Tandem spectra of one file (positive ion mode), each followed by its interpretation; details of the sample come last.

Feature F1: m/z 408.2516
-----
- 408.2505(23%) C26H34NO3+ precursor
- 406.2420(48%)
- 405.2343(16%)
- 392.2487(13%)
- 391.2455(23%)
- 390.2456(100%) C26H32NO2+ loss of H2O
- 389.1925(11%)
- 373.2399(17%)
- 372.2296(47%) C26H30NO+ loss of 2 H2O
- 358.1850(11%)
- 329.1712(13%)
- 293.1530(12%) C20H21O2+
- 177.1281(13%) C12H17O+
- 135.0246(12%)
-----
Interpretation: [M+H-H2O]+ of C26H35NO4; best candidate, uncertain: Piriprost, CCCCCC(O)C=CC1c2cc(CCCCC(=O)O)n(-c3ccccc3)c2CC1O. (p = 0.58). It comes off at 177 s.
Chance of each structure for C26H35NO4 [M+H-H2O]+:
- Piriprost, CCCCCC(O)C=CC1c2cc(CCCCC(=O)O)n(-c3ccccc3)c2CC1O: 0.58
- not listed: 0.42

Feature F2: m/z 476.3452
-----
- 476.3465(100%) C27H46N3O4+ precursor
- 474.3325(8%)
- 365.2646(7%)
- 364.2623(6%)
- 363.2628(31%) C21H35N2O3+
- 325.2095(9%) C17H29N2O4+
- 322.7050(11%)
- 252.1862(6%)
- 251.1825(22%)
- 250.1800(96%) C15H24NO2+
- 248.1655(11%) C15H22NO2+
- 222.1864(11%) C14H24NO+
- 220.1643(6%) C9H22N3O3+
- 196.1320(23%) C11H18NO2+
-----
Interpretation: Ion formula probably C27H46N3O4+. Possibly formed in the source. (p = 0.51). It comes off at 278 s.

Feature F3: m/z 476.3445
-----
- 476.3500(100%)
- 474.3456(3%)
- 458.2940(3%)
- 453.8669(3%)
- 365.2665(3%)
- 364.2673(3%)
- 363.2638(16%)
- 323.2151(3%)
- 322.7098(9%)
- 251.1849(10%)
- 250.1805(49%) C15H24NO2+
- 222.1854(6%) C14H24NO+
- 196.1335(7%) C11H18NO2+
- 154.0863(3%) C8H12NO2+
-----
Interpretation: Likely formula C27H45N3O4 ([M+H]+, ion C27H46N3O4+). This scan alone may not settle the call. (p = 0.82). It comes off at 317 s.
Chance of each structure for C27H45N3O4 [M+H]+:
- C#CCCCCC(C)C(=O)N(C)C(C(=O)N(C)C(C(=O)N1CCCC1C(C)=O)C(C)C)C(C)C (in silico): 0.17
- not listed: 0.83

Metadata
Source: Cyanobacteria
MS platform: maXis
Preparation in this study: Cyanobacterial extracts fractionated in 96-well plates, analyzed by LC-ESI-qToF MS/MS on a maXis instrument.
Run details: method: LC-ESI-qToF MS/MS, maXis
Dataset: Cyanobacteria
